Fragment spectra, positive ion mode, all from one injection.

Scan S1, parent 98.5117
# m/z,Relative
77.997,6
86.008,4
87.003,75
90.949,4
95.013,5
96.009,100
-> Formula: undetermined. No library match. tR 886 s.

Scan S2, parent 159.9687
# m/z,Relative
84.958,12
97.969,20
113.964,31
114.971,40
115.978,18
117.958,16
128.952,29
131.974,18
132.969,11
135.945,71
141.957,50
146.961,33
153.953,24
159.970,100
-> Likely inorganic or metal-containing ion. (p = 0.80). tR 886 s.

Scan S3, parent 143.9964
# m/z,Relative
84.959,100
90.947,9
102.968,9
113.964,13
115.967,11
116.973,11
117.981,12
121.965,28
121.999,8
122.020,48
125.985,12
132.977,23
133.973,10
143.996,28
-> Likely inorganic or metal-containing ion. (p = 0.80). tR 886 s.

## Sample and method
Sample origin: Citrus sinensis
MS platform: maXis 4G
Preparation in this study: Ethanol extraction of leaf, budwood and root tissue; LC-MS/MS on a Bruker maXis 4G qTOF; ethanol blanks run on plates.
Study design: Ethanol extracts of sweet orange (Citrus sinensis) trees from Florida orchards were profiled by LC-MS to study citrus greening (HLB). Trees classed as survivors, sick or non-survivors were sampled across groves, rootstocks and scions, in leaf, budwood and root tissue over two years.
Genotype: rootstock Swingle
Extract: ethanol
Material: Budwood
Disease rating: 3.5
Setting: orchard grove
Strain: Valencia scion
Dataset: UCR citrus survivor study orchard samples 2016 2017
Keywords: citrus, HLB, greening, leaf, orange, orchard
